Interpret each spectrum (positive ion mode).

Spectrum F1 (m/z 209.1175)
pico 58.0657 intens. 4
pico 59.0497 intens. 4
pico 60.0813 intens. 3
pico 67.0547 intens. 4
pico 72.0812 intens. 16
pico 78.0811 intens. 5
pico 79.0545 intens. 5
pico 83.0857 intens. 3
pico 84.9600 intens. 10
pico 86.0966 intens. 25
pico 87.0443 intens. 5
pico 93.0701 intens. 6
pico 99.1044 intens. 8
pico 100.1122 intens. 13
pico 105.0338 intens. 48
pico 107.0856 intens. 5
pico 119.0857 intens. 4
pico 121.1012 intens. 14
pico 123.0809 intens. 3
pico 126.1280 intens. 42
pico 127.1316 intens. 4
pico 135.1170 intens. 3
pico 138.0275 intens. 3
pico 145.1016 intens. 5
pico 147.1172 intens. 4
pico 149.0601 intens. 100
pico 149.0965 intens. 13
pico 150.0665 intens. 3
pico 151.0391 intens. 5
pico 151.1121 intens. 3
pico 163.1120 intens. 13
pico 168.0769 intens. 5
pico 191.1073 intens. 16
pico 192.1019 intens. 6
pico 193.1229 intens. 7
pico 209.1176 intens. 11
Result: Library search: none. No formula scored well. Neutral losses: H2O to 191.1073, CH2O2 to 163.1120, C2H4O2 to 149.0965. Low-mass fragments fit 163.1120 C11H15O+, 149.0965 C10H13O+, 145.1016 C11H13+, 121.1012 C9H13+, 100.1122 C6H14N+, 93.0701 C7H9+, 86.0966 C5H12N+, 79.0545 C6H7+, 72.0812 C4H10N+. RT = 193 s

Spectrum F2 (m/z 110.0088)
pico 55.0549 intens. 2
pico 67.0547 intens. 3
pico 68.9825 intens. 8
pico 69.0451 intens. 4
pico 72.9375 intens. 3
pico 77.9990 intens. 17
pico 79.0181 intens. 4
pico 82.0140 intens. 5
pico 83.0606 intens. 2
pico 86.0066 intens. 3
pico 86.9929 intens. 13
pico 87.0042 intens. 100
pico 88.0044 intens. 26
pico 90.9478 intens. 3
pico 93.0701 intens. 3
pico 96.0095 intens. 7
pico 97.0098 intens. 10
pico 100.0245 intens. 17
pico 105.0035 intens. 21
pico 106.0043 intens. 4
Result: Reads as magnesium adduct ion (MgC3H4NO2+). Confidence 0.94. RT = 193 s

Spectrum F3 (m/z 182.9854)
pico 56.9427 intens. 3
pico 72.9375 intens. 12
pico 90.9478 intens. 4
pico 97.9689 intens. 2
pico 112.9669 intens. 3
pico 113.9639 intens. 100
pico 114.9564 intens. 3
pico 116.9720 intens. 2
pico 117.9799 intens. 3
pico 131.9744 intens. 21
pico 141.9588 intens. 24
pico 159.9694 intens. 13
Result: Reads as inorganic or metal-containing ion. Confidence 0.80. RT = 195 s

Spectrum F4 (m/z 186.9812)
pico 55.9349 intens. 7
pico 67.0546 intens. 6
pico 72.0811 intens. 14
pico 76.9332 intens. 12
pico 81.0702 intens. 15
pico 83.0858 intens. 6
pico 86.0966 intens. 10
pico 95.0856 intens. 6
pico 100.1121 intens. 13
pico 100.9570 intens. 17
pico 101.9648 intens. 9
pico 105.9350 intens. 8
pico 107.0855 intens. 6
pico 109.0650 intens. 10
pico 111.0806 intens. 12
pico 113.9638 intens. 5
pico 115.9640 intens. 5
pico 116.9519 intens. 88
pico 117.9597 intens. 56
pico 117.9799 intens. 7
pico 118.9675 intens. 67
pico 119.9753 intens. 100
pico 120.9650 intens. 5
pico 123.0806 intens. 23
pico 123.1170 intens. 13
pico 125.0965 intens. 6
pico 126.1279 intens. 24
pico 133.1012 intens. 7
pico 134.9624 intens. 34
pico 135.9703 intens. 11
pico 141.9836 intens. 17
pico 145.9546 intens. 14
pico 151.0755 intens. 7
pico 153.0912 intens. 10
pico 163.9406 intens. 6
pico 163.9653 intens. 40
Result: Reads as inorganic or metal-containing ion. Confidence 0.80. RT = 198 s

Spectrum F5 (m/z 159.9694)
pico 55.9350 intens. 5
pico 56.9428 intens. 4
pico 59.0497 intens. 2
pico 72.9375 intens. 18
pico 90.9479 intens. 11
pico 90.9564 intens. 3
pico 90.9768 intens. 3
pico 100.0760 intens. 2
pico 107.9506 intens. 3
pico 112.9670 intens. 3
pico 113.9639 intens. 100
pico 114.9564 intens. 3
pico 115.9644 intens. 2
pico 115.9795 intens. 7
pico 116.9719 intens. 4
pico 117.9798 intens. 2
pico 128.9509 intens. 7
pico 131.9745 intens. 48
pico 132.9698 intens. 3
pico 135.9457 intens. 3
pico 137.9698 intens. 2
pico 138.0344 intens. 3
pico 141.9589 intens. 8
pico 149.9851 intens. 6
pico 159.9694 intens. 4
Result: Reads as inorganic or metal-containing ion. Confidence 0.80. RT = 198 s

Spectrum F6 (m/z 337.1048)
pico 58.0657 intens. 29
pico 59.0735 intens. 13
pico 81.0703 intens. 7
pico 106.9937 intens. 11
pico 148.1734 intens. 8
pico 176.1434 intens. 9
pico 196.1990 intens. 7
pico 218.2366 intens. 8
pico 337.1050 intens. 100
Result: Best ion formula, uncertain: C18H18NaO5+. This scan alone may not settle the call. RT = 199 s

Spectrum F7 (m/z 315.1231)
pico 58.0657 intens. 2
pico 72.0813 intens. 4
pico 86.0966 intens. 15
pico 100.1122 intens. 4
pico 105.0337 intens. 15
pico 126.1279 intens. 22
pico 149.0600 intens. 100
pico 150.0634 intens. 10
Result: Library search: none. No formula scored well. Low-mass fragments fit 126.1279 C8H16N+, 86.0966 C5H12N+. RT = 201 s

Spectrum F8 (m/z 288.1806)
pico 55.0547 intens. 7 (C4H7+)
pico 58.0656 intens. 18
pico 60.0812 intens. 6
pico 67.0546 intens. 14 (C5H7+)
pico 69.0703 intens. 13 (C5H9+)
pico 79.0545 intens. 11 (C6H7+)
pico 81.0701 intens. 9 (C6H9+)
pico 90.9768 intens. 100
pico 95.0857 intens. 13 (C7H11+ (loss of C7H15NO5))
pico 97.0647 intens. 32 (C6H9O+ (loss of C8H17NO4))
pico 99.0443 intens. 24 (C5H7O2+ (loss of C9H19NO3))
pico 101.0600 intens. 14 (C5H9O2+ (loss of C9H17NO3))
pico 109.1014 intens. 9 (C8H13+ (loss of C6H13NO5))
pico 111.0806 intens. 33 (C7H11O+ (loss of C7H15NO4))
pico 113.0598 intens. 23 (C6H9O2+ (loss of C8H17NO3))
pico 117.0701 intens. 21 (C9H9+ (loss of C5H17NO5))
pico 121.1014 intens. 10 (C9H13+ (loss of C5H13NO5))
pico 123.0806 intens. 26 (C8H11O+ (loss of C6H15NO4))
pico 123.1168 intens. 8 (C9H15+ (loss of C5H11NO5))
pico 131.9050 intens. 7
pico 139.0757 intens. 11 (C8H11O2+ (loss of C6H15NO3))
pico 149.0596 intens. 8 (C9H9O2+ (loss of C5H17NO3))
pico 167.0704 intens. 9
pico 169.0862 intens. 16 (C9H13O3+ (loss of C5H13NO2))
pico 185.0810 intens. 17 (C9H13O4+ (loss of C5H13NO))
pico 193.8872 intens. 8
pico 207.2044 intens. 6
pico 208.8831 intens. 16
pico 220.9344 intens. 36
pico 226.8788 intens. 9
pico 226.8937 intens. 11
pico 236.8767 intens. 7
pico 253.1437 intens. 14 (C14H21O4+ (loss of H2O + NH3))
pico 253.2653 intens. 9
pico 263.2295 intens. 8
pico 264.8733 intens. 15
Result: Ion C14H26NO5+, likely [M+NH4]+ of C14H22O5; structure open. This scan alone may not settle the call. Confidence 0.87. RT = 201 s

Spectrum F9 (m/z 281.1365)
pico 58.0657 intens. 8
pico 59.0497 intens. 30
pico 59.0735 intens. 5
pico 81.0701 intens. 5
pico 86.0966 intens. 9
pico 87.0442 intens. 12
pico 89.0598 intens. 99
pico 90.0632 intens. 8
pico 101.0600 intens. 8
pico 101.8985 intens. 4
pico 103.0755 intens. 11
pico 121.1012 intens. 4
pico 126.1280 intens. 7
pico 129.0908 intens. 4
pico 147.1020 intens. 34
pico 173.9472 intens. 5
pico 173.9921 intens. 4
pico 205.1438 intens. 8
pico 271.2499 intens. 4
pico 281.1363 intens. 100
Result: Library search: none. Formula candidates: C13H22NaO5+ 0.09. Low-mass fragments fit 147.1020 C7H15O3+, 126.1280 C8H16N+, 103.0755 C5H11O2+, 101.0600 C5H9O2+, 89.0598 C4H9O2+, 87.0442 C4H7O2+, 86.0966 C5H12N+, 81.0701 C6H9+, 59.0497 C3H7O+, 58.0657 C3H8N+. RT = 202 s

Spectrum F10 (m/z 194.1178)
pico 51.9405 intens. 3
pico 58.0656 intens. 20 (C3H8N+ (loss of C8H8O2))
pico 59.0496 intens. 4 (C3H7O+ (loss of C8H9NO))
pico 67.0547 intens. 3 (C5H7+ (loss of C6H9NO2))
pico 72.0811 intens. 15 (C4H10N+ (loss of C7H6O2))
pico 73.0286 intens. 3 (C3H5O2+ (loss of C8H11N))
pico 79.0544 intens. 3 (C6H7+ (loss of C5H9NO2))
pico 83.9300 intens. 7
pico 85.9456 intens. 5
pico 86.0966 intens. 18 (C5H12N+ (loss of C6H4O2))
pico 89.0598 intens. 10
pico 93.0701 intens. 4 (C7H9+ (loss of C4H7NO2))
pico 95.0857 intens. 3 (C7H11+ (loss of C4H5NO2))
pico 99.1043 intens. 3
pico 102.9482 intens. 3
pico 107.0856 intens. 4 (C8H11+ (loss of C3H5NO2))
pico 113.9404 intens. 5
pico 119.0859 intens. 4 (C9H11+ (loss of C2H5NO2))
pico 119.9511 intens. 4
pico 123.0805 intens. 4 (C8H11O+ (loss of C3H5NO))
pico 125.9643 intens. 6
pico 126.1279 intens. 33
pico 126.9720 intens. 4
pico 127.1311 intens. 4
pico 130.0169 intens. 5
pico 131.9511 intens. 10
pico 133.0860 intens. 4
pico 135.0442 intens. 62 (C8H7O2+ (loss of C3H9N))
pico 135.1171 intens. 15 (C10H15+ (loss of CHNO2))
pico 136.0477 intens. 6
pico 137.0964 intens. 4 (C9H13O+ (loss of C2H3NO))
pico 147.1171 intens. 4
pico 149.9615 intens. 13
pico 154.9667 intens. 3
pico 172.9775 intens. 13
pico 194.1178 intens. 100 (precursor)
Result: Ion C11H16NO2+, likely [M+H]+ of C11H15NO2; structure open. Confidence 0.85. RT = 203 s.
Candidates for C11H15NO2 [M+H]+, with the chance of each: 1,3-Benzodioxolylbutanamine, CCC(N)Cc1ccc2c(c1)OCO2, p=15%; CNC(C)Cc1cccc(C(=O)O)c1 (in silico), p=5%; CCC(N)Cc1ccc2cc1OCO2, p=3%; other, p=77%

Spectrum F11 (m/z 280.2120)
pico 58.0657 intens. 8
pico 59.0497 intens. 27 (C3H7O+)
pico 86.0966 intens. 23
pico 87.0441 intens. 5 (C4H7O2+ (loss of C9H23NO3))
pico 89.0599 intens. 100 (C4H9O2+ (loss of C9H21NO3))
pico 90.9768 intens. 11
pico 100.1122 intens. 11
pico 101.0598 intens. 12 (C5H9O2+ (loss of C8H21NO3))
pico 103.0754 intens. 6 (C5H11O2+ (loss of C8H19NO3))
pico 109.0645 intens. 5 (C7H9O+ (loss of C6H21NO4))
pico 123.0807 intens. 6 (C8H11O+ (loss of C5H19NO4))
pico 125.0207 intens. 4
pico 126.1280 intens. 32
pico 127.1315 intens. 4
pico 143.0857 intens. 5 (C11H11+ (loss of C2H19NO5))
pico 147.1017 intens. 24 (C7H15O3+ (loss of C6H15NO2))
pico 158.9349 intens. 5
pico 177.9835 intens. 4
pico 224.1516 intens. 6
pico 253.9440 intens. 4
pico 265.1446 intens. 5
pico 267.0039 intens. 5
Result: Best ion formula, uncertain: C13H30NO5+. Confidence 0.51. RT = 203 s

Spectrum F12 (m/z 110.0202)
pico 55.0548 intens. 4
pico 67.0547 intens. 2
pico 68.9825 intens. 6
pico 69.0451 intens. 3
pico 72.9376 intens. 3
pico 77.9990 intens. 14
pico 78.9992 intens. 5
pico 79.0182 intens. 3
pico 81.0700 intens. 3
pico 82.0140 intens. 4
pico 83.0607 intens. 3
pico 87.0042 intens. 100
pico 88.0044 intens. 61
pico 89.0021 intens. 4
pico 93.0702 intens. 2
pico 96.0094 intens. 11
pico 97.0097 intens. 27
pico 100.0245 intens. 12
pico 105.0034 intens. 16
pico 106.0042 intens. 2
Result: Reads as magnesium adduct ion (MgC2H4N3O+). Confidence 0.91. RT = 207 s

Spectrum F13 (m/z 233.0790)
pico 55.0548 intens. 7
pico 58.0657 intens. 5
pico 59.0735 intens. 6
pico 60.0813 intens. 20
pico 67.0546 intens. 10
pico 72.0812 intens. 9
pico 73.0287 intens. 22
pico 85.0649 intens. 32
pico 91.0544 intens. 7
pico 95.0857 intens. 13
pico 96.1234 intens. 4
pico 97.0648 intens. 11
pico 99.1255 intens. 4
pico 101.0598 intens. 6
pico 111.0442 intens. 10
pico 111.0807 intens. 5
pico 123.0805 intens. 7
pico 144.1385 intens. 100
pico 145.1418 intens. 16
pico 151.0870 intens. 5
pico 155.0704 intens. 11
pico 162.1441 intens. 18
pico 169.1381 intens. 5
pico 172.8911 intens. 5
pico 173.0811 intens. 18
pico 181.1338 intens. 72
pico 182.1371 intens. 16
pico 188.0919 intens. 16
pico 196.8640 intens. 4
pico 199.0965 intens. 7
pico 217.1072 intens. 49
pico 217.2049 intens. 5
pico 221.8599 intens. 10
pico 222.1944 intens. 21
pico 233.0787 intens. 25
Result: Ion formula C11H14NaO4+; adduct and structure open. This ion alone may not settle the call. Some main peaks are unassigned, so the spectrum may be mixed. RT = 207 s

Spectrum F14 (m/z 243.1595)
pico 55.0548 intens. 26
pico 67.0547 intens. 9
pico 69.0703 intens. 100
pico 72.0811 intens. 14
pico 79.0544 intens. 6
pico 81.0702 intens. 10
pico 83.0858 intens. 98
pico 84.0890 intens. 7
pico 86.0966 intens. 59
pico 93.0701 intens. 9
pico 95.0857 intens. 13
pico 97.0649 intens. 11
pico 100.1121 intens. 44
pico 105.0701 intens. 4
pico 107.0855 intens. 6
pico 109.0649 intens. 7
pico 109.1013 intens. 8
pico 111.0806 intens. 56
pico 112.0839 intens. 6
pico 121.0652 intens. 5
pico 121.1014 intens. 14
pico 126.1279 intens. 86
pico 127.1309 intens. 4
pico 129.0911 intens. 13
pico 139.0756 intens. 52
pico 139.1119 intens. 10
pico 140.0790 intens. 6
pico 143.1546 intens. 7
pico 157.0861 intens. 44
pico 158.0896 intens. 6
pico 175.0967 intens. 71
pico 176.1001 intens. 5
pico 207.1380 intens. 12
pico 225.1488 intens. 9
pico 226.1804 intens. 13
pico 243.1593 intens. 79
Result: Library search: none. No formula scored well. Neutral losses: 2 H2O to 207.1380, C5H8 to 175.0967. Low-mass fragments fit 157.0861 C8H13O3+, 139.1119 C9H15O+, 129.0911 C7H13O2+, 126.1279 C8H16N+, 121.1014 C9H13+, 111.0806 C7H11O+, 109.1013 C8H13+, 109.0649 C7H9O+, 107.0855 C8H11+, 100.1121 C6H14N+, 97.0649 C6H9O+, 95.0857 C7H11+, 93.0701 C7H9+, 86.0966 C5H12N+, 83.0858 C6H11+, 81.0702 C6H9+, 79.0544 C6H7+, 72.0811 C4H10N+, 69.0703 C5H9+, 67.0547 C5H7+, 55.0548 C4H7+. RT = 208 s

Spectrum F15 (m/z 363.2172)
pico 69.0703 intens. 10 (C5H9+)
pico 87.0443 intens. 3
pico 101.0599 intens. 7 (C5H9O2+)
pico 105.0912 intens. 3
pico 111.0442 intens. 16 (C6H7O2+)
pico 115.0391 intens. 8 (C5H7O3+)
pico 129.0548 intens. 12 (C6H9O3+)
pico 147.0654 intens. 6 (C6H11O4+)
pico 201.1123 intens. 18 (C10H17O4+ (loss of C11H14O))
pico 215.1282 intens. 100 (C11H19O4+ (loss of C10H12O))
pico 216.1316 intens. 7
pico 233.1387 intens. 3
pico 363.2169 intens. 2 (precursor)
Result: Ion C21H31O5+, likely [M+H]+ of C21H30O5; structure open. Confidence 0.76. RT = 208 s

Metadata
Organism: Mus musculus
MS platform: Q Exactive
Study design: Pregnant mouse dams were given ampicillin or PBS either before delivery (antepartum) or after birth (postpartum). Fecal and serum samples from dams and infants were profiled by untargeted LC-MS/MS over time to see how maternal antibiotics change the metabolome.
This injection: method: C18 positive mode DDA Q Exactive; material: serum
Data set: Maternal Infant Mouse Antibiotics
Accession: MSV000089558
